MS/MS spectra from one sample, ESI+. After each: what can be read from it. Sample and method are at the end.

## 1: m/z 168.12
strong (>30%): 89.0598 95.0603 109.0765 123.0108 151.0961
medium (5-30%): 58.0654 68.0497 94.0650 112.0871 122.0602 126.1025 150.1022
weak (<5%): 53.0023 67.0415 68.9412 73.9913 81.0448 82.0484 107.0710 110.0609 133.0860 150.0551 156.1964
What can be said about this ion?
Unknown. Elutes at 7.2 min.

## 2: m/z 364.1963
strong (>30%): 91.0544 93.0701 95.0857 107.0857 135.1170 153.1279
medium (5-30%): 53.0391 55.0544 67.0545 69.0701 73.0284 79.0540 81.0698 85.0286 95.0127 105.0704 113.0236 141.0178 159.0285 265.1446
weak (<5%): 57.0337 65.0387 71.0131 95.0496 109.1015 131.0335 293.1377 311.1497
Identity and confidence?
Small ions: 135.1170 C10H15+, 107.0857 C8H11+, 95.0857 C7H11+, 95.0127 C5H3O2+, 93.0701 C7H9+, 91.0544 C7H7+, 85.0286 C4H5O2+, 79.0540 C6H7+. Elutes at 7.2 min.

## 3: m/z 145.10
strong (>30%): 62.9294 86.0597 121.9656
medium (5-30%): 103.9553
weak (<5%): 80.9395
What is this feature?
Likely inorganic or metal-containing ion. This scan alone may not settle the call. Estimated probability 0.78. Elutes at 7.2 min.

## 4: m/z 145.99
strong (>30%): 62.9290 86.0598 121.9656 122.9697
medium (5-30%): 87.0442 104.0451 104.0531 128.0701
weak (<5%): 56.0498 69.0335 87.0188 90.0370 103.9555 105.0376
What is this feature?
Likely inorganic or metal-containing ion. This scan alone may not settle the call. Estimated probability 0.78. Elutes at 7.2 min.

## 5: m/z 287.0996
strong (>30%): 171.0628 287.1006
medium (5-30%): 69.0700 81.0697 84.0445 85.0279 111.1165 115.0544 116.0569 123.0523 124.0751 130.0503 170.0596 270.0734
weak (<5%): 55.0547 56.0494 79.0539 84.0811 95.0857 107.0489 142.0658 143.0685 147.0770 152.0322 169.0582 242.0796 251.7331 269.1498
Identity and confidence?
Small ions: 124.0751 C7H10NO+, 115.0544 C9H7+, 95.0857 C7H11+, 85.0279 C4H5O2+, 84.0811 C5H10N+, 84.0445 C4H6NO+, 81.0697 C6H9+, 69.0700 C5H9+. Elutes at 7.2 min.

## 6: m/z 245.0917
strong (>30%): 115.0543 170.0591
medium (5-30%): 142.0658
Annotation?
Small ions: 115.0543 C9H7+. Elutes at 7.2 min.

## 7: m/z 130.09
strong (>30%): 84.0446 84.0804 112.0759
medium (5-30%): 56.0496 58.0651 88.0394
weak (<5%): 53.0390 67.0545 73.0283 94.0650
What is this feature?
Unassigned. Elutes at 7.2 min.

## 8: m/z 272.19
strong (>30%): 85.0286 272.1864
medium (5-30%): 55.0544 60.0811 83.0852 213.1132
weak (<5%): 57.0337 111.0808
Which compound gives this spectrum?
Small ions: 83.0852 C6H11+, 60.0811 C3H10N+, 55.0544 C4H7+. Elutes at 7.2 min.

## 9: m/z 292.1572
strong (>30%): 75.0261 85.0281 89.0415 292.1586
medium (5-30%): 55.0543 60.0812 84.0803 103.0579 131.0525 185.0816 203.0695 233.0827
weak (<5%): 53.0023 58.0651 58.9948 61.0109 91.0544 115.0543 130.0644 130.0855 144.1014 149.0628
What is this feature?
Small ions: 85.0281 C4H5O2+, 84.0803 C5H10N+, 60.0812 C3H10N+, 55.0543 C4H7+. Elutes at 7.2 min.

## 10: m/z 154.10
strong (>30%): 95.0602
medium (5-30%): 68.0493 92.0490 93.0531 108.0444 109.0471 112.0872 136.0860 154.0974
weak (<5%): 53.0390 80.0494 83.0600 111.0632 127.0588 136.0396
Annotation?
Unassigned. Elutes at 7.2 min.

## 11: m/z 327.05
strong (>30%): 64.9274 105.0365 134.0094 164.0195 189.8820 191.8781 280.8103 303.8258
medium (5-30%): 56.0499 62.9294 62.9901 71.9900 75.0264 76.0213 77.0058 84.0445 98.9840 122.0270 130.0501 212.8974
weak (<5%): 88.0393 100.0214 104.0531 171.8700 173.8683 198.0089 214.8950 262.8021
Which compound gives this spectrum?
Small ions: 130.0501 C5H8NO3+, 84.0445 C4H6NO+, 56.0499 C3H6N+. Elutes at 7.2 min.

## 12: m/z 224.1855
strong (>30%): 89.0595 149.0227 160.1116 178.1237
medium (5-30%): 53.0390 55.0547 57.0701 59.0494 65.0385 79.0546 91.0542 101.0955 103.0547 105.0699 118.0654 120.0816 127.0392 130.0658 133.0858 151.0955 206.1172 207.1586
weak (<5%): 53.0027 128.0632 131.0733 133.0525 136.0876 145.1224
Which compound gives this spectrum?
Not annotated. Elutes at 7.2 min.

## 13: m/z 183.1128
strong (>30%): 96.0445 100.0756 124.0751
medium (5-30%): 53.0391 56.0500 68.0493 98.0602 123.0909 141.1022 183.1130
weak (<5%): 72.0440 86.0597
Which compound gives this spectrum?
Small ions: 141.1022 C7H13N2O+, 100.0756 C5H10NO+, 98.0602 C5H8NO+, 96.0445 C5H6NO+, 68.0493 C4H6N+. Elutes at 7.2 min.

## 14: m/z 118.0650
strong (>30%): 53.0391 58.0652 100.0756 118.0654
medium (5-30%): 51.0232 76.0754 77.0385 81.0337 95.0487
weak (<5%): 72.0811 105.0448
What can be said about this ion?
Small ions: 77.0385 C6H5+, 51.0232 C4H3+. Elutes at 7.2 min.

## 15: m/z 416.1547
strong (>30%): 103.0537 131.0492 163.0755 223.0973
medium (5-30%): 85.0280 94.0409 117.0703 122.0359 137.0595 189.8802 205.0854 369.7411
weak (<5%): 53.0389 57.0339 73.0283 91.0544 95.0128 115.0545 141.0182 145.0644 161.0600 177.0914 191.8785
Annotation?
Small ions: 117.0703 C9H9+, 103.0537 C8H7+, 85.0280 C4H5O2+. Elutes at 7.2 min.

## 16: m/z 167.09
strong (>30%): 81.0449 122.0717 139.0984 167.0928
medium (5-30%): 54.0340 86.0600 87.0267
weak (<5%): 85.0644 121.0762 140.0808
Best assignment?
Small ions: 86.0600 C4H8NO+, 54.0340 C3H4N+. Elutes at 7.2 min.

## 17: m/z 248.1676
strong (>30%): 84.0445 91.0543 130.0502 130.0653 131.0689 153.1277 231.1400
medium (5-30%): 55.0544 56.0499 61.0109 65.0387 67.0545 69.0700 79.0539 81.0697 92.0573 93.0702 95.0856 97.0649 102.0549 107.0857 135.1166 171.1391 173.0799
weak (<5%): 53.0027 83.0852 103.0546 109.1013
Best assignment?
Small ions: 102.0549 C4H8NO2+, 69.0700 C5H9+, 56.0499 C3H6N+, 55.0544 C4H7+. Elutes at 7.2 min.

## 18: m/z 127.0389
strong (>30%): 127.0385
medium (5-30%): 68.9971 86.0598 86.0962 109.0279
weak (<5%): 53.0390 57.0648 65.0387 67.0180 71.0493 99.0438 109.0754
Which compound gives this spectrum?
Small ions: 109.0279 C6H5O2+, 99.0438 C5H7O2+, 71.0493 C4H7O+, 67.0180 C4H3O+, 65.0387 C5H5+, 53.0390 C4H5+. Elutes at 7.2 min.

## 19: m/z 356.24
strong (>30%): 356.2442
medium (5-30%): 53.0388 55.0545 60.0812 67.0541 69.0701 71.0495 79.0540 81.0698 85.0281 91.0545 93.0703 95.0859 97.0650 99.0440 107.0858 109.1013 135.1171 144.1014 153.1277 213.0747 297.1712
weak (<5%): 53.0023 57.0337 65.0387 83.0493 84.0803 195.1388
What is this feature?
Small ions: 153.1277 C10H17O+, 135.1171 C10H15+, 93.0703 C7H9+, 85.0281 C4H5O2+, 79.0540 C6H7+, 71.0495 C4H7O+, 67.0541 C5H7+, 60.0812 C3H10N+. Elutes at 7.2 min.

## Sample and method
Sample origin: Homo sapiens
MS platform: Q Exactive
Run details: method: pHILIC, Q Exactive, positive mode MS/MS; material: urine; clinical group: resistant hypertension patients; smoking: ExSmoker; extract: chloroform/methanol/water (1:3:1)
Project: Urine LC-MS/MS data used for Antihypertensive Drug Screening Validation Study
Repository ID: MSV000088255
